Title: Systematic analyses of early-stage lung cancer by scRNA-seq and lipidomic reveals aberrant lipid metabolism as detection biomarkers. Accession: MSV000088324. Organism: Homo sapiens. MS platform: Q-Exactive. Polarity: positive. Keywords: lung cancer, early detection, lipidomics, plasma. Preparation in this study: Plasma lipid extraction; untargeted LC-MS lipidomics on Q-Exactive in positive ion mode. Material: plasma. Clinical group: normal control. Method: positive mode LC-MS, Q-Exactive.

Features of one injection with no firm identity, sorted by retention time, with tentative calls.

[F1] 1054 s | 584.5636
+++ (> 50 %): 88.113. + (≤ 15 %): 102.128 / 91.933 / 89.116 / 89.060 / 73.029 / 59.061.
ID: By mass alone: 102.128 C6H16N+, 89.060 C4H9O2+, 88.113 C5H14N+, 73.029 C3H5O2+. Candidate ion formulas, none certain: C36H74NO4+, score 0.68. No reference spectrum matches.

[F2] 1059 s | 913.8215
+++ (> 50 %): 913.822 [precursor]. ++ (15–50 %): 607.568. + (≤ 15 %): 630.548 / 629.547 [C39H74NaO4+] / 608.575 / 560.557 / 386.923 / 316.829 / 239.237 [C16H31O+] / 158.965 / 123.117 [C9H15+] / 109.102 [C8H13+] / 97.102 [C7H13+] / 95.086 [C7H11+] / 91.934 / 91.928 / 85.102 [C6H13+] / 85.098 / 83.086 [C6H11+] / 81.071 [C6H9+] / 71.086 [C5H11+] / 67.943 / 67.055 [C5H7+] / 66.040 / 63.974.
ID: Best ion formula, uncertain: C57H110NaO6+.

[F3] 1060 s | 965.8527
+++ (> 50 %): 965.852 [precursor]. + (≤ 15 %): 854.445 / 683.605 [C45H79O4+] / 675.352 / 661.615 / 603.534 / 464.247 / 456.499 / 381.257 / 230.738 / 219.225 / 135.118 [C10H15+] / 111.117 [C8H15+] / 109.102 [C8H13+] / 102.129 / 98.071 / 97.102 [C7H13+] / 95.087 [C7H11+] / 91.931 / 88.113 / 85.102 [C6H13+] / 83.086 [C6H11+] / 81.071 [C6H9+] / 74.097 / 71.086 [C5H11+] / 71.019 / 69.071 [C5H9+] / 67.055 [C5H7+].
ID: Ion formula C61H114NaO6+; adduct and structure open. Likely class: Glycerolipids. This ion alone may not settle the call. Estimated probability 0.96.

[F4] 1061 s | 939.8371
+++ (> 50 %): 939.836 [precursor]. + (≤ 15 %): 636.611 / 635.597 / 577.520 / 264.735 / 123.117 [C9H15+] / 115.134 / 109.102 [C8H13+] / 97.102 [C7H13+] / 95.086 [C7H11+] / 91.931 / 90.977 / 85.102 [C6H13+] / 83.086 [C6H11+] / 81.071 [C6H9+] / 71.086 [C5H11+] / 69.071 [C5H9+] / 67.055 [C5H7+].
ID: Ion formula C59H112NaO6+; adduct and structure open. Likely class: Glycerolipids. This ion alone may not settle the call. Estimated probability 0.97.

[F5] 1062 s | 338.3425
+++ (> 50 %): 338.342 [precursor] / 69.071 [C5H9+] / 59.061. ++ (15–50 %): 321.315 [C22H41O+ (loss of NH3)] / 135.117 [C10H15+] / 111.118 [C8H15+] / 97.102 [C7H13+] / 95.086 [C7H11+] / 91.931 / 83.086 [C6H11+] / 81.071 [C6H9+] / 71.086 [C5H11+] / 60.082 [C3H10N+] / 57.071 [C4H9+]. + (≤ 15 %): 303.305 [C22H39+ (loss of H2O + NH3)] / 128.107 [C7H14NO+] / 125.096 [C8H13O+] / 123.117 [C9H15+] / 121.102 [C9H13+] / 114.092 [C6H12NO+] / 111.081 [C7H11O+] / 107.086 [C8H11+] / 103.076 / 100.076 [C5H10NO+] / 93.071 [C7H9+] / 85.102 [C6H13+] / 67.055 [C5H7+] / 55.055 [C4H7+].
ID: C22H44NO+; most likely C22H43NO as [M+H]+. No structure assigned. Estimated probability 0.81.

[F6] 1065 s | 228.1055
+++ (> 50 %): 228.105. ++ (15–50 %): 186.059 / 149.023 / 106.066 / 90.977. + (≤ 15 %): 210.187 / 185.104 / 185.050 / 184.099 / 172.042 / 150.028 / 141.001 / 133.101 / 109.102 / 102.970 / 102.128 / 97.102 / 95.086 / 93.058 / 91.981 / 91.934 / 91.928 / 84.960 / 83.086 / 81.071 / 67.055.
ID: Best ion formula, uncertain: C11H18NO2S+. The call may need more than this one scan.

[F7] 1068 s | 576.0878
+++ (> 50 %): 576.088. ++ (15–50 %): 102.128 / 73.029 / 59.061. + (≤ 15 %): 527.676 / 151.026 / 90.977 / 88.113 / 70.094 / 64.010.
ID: By mass alone: 102.128 C6H16N+, 88.113 C5H14N+, 73.029 C3H5O2+, 59.061 C2H7N2+. Formula: undetermined. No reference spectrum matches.

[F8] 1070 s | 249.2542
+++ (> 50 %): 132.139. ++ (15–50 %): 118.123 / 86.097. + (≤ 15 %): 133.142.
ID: By mass alone: 132.139 C7H18NO+, 118.123 C6H16NO+. Formula: undetermined. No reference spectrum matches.

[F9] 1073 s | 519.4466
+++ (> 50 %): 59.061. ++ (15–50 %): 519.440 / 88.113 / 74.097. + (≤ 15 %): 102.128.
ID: By mass alone: 102.128 C6H16N+, 88.113 C5H14N+, 74.097 C4H12N+, 59.061 C2H7N2+. Formula: undetermined. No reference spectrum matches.

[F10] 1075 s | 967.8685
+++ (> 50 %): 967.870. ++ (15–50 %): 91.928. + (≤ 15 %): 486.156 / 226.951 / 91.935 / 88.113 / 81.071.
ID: Best ion formula, uncertain: C58H115N2O8+. This scan alone may not settle the call.

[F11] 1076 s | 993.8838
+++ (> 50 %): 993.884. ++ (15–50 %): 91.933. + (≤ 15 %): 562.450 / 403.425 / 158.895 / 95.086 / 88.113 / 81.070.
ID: Ion formula C63H118NaO6+; adduct and structure open. This ion alone may not settle the call.

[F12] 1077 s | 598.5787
+++ (> 50 %): 88.113. ++ (15–50 %): 102.128. + (≤ 15 %): 91.931 / 73.029 [C3H5O2+] / 59.061.
ID: Best ion formula, uncertain: C37H76NO4+. Estimated probability 0.62.

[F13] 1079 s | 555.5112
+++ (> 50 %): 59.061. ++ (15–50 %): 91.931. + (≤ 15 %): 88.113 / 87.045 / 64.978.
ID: Candidate ion formulas, none certain: C33H67N2O4+, score 0.64. Top candidate: [M+H]+ of C33H66N2O4. If C33H67N2O4+: peaks explained: 88.113 C5H14N+, 87.045 C4H7O2+, 59.061 C2H7N2+. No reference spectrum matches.

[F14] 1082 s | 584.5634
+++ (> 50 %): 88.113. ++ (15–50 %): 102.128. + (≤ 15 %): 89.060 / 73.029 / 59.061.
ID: By mass alone: 102.128 C6H16N+, 89.060 C4H9O2+, 88.113 C5H14N+, 73.029 C3H5O2+. Candidate ion formulas, none certain: C36H74NO4+, score 0.65. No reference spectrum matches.

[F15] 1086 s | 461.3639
+++ (> 50 %): 149.024 [C8H5O3+] / 85.102 [C6H13+] / 71.086 [C5H11+] / 59.061 / 57.071 [C4H9+]. ++ (15–50 %): 88.113. + (≤ 15 %): 202.837 / 158.963 / 115.859 / 107.967 / 102.128 / 94.907 / 91.933 / 91.928 / 90.977.
ID: [M+H]+ of C29H48O4; a weak lead is 2-O-(8-methylnonyl) 1-O-undecyl benzene-1,2-dicarboxylate, CCCCCCCCCCCOC(=O)c1ccccc1C(=O)OCCCCCCCC(C)C or something close to it. This scan alone may not settle the call. Estimated probability 0.51.

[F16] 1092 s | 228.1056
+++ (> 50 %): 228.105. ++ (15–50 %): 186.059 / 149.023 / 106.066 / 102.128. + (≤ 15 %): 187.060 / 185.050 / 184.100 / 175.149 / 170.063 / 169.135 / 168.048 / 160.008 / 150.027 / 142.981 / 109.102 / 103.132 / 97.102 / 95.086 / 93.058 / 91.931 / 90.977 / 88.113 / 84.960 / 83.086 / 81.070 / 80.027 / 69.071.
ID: Best ion formula, uncertain: C11H18NO2S+. The call may need more than this one scan.

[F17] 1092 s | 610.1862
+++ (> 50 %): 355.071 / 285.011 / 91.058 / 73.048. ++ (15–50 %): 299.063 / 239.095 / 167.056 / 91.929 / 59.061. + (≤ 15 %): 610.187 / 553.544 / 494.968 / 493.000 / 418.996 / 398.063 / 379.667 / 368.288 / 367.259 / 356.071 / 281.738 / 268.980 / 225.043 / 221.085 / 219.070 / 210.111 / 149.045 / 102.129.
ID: Reads as siloxane background ion. Estimated probability 0.95.

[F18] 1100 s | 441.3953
+++ (> 50 %): 59.061. ++ (15–50 %): 147.065 [C6H11O4+] / 129.055 [C6H9O3+] / 111.045 [C6H7O2+] / 101.060 [C5H9O2+] / 88.113 / 85.102 [C6H13+] / 71.086 [C5H11+] / 57.071 [C4H9+]. + (≤ 15 %): 311.259 [C19H35O3+ (loss of C8H18O)] / 241.180 [C14H25O3+] / 102.128 / 83.050 [C5H7O+].
ID: C27H53O4+; most likely C27H52O4 as [M+H]+. No structure assigned. Likely class: Fatty Acyls. Estimated probability 0.90.
Structure candidates for C27H52O4 [M+H]+, most likely first: 14% CCCCCCCCCCCCCOC(=O)CCCCC(=O)OCCCCCCCC (in silico); 86% not listed

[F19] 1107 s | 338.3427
+++ (> 50 %): 338.342 [precursor] / 59.061. ++ (15–50 %): 321.315 [C22H41O+ (loss of NH3)] / 109.102 [C8H13+] / 97.102 [C7H13+] / 95.086 [C7H11+] / 91.933 / 83.086 [C6H11+] / 69.071 [C5H9+] / 60.082 [C3H10N+]. + (≤ 15 %): 303.306 [C22H39+ (loss of H2O + NH3)] / 135.118 [C10H15+] / 125.097 [C8H13O+] / 123.117 [C9H15+] / 121.102 [C9H13+] / 114.092 [C6H12NO+] / 111.117 [C8H15+] / 111.081 [C7H11O+] / 110.945 / 103.076 / 100.077 [C5H10NO+] / 97.066 [C6H9O+] / 93.071 [C7H9+] / 85.102 [C6H13+] / 81.070 [C6H9+] / 71.086 [C5H11+] / 57.071 [C4H9+] / 55.055 [C4H7+].
ID: C22H44NO+; most likely C22H43NO as [M+H]+. No structure assigned. Estimated probability 0.80.
